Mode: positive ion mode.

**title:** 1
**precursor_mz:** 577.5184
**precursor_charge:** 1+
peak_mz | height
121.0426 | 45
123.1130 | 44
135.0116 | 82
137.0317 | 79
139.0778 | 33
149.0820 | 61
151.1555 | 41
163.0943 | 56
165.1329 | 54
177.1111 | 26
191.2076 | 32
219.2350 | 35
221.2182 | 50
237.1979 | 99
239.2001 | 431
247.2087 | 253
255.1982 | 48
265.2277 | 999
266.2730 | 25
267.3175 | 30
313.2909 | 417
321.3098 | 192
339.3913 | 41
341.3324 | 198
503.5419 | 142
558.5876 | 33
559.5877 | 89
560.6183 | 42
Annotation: Composition C37H69O4+; not identified further. A better scan would help confirm this. RT 71.6 min.

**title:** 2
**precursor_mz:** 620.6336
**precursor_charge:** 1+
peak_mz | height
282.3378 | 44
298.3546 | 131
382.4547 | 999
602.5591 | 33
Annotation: Composition C41H82NO2+; not identified further. A better scan would help confirm this. RT 71.1 min.

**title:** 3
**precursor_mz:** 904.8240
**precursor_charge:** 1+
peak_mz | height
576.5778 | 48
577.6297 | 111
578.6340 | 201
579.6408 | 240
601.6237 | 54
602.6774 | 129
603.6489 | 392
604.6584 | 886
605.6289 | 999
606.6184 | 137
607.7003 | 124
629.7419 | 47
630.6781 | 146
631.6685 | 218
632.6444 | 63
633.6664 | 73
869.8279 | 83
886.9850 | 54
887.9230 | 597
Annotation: Ion formula probably C57H108NO6+. What was isolated is the M+2 isotope of that ion. RT 71.7 min.

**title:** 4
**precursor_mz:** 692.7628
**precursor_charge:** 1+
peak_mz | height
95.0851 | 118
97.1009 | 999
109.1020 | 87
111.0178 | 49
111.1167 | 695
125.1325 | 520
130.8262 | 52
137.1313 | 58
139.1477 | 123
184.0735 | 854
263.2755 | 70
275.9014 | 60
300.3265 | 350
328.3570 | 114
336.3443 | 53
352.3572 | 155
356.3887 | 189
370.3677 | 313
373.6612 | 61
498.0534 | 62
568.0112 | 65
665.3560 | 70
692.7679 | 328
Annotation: Fragments with one fitting formula: 139.1477 C10H19+, 125.1325 C9H17+, 111.1167 C8H15+, 97.1009 C7H13+, 95.0851 C7H11+. RT 71.4 min.

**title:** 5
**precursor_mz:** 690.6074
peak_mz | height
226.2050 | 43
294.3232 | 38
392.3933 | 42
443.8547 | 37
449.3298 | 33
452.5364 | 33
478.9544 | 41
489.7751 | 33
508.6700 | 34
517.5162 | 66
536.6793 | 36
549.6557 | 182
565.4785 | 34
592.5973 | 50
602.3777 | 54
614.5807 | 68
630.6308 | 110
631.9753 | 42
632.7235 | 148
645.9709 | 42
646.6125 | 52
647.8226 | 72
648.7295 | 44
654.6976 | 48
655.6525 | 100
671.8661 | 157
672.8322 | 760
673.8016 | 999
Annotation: Likely inorganic or metal-containing ion. (p = 0.65). RT 71.8 min.

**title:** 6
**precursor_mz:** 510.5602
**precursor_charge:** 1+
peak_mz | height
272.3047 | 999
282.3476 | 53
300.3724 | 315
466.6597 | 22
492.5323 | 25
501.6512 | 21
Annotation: Composition C34H72NO+; not identified further. A better scan would help confirm this. Much of the strong signal is not assigned to this ion. RT 71.7 min.

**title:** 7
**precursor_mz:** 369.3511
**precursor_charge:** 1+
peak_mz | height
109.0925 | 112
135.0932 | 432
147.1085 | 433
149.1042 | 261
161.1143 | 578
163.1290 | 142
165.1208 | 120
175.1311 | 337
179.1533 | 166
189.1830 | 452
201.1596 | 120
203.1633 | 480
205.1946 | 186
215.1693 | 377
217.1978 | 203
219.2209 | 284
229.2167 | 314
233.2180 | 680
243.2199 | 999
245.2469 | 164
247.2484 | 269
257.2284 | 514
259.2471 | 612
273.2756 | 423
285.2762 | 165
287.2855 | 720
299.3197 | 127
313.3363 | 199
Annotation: Composition C27H45+; not identified further. A better scan would help confirm this. Much of the strong signal is not assigned to this ion. RT 71.7 min.

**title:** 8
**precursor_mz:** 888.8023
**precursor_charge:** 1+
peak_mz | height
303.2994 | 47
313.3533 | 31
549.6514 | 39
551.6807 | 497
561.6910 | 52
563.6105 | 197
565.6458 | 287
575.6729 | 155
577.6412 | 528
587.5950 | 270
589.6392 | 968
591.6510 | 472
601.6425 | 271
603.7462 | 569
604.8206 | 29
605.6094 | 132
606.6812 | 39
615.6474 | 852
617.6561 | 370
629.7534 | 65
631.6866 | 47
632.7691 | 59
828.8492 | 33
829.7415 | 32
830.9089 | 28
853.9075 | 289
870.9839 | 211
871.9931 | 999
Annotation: Composition C56H106NO6+; not identified further. A better scan would help confirm this. RT 71.5 min.

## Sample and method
Organism: Homo sapiens
Instrument: LTQ Orbitrap Velos
Run details: treatment: icMERS-CoV infection; time: 36 h; material: primary lung fibroblasts; method: lipidomics LC-MS/MS, positive mode, HSS T3, LTQ Orbitrap Velos
Title: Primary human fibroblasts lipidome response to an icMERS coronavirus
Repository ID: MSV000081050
